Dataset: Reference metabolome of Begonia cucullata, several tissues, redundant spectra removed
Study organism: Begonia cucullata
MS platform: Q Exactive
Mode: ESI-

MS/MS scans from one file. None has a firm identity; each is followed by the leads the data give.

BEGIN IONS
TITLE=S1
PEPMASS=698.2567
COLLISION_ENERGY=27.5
666.230 100 C33H36N3O12- (loss of CH4O)
698.257 28 C34H40N3O13- (precursor)
667.233 20
116.925 11
134.058 10 C3H8N3O3-
295.108 10
59.015 10
307.108 8
117.925 5
279.109 5 C11H19O8-
253.093 5 C9H17O8-
293.093 5 C17H13N2O3-
71.016 5
59.012 5
188.067 5 C6H10N3O4-
267.113 5
321.089 5 C18H13N2O4-
71.011 4
116.935 4
END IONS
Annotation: Ion C34H40N3O13-, likely [M-H]- of C34H41N3O13; structure open. Estimated probability 0.76.

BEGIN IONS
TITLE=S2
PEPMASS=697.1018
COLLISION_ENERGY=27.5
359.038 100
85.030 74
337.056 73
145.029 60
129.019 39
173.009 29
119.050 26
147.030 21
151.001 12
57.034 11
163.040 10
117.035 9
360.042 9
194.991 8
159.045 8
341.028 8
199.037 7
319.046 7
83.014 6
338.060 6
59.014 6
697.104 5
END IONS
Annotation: Small ions: 129.019 C5H5O4-, 85.030 C4H5O2-, 83.014 C4H3O2-, 59.014 C2H3O2-, 57.034 C3H5O-. No confident formula. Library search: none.

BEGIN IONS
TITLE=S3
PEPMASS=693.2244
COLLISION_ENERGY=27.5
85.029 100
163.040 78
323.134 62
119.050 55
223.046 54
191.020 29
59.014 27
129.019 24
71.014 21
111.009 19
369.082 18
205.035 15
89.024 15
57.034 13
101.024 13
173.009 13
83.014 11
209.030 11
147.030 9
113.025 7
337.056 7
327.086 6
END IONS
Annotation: Small ions: 129.019 C5H5O4-, 113.025 C5H5O3-, 111.009 C5H3O3-, 101.024 C4H5O3-, 89.024 C3H5O3-, 85.029 C4H5O2-, 83.014 C4H3O2-, 71.014 C3H3O2-, 59.014 C2H3O2-, 57.034 C3H5O-. No confident formula. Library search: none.
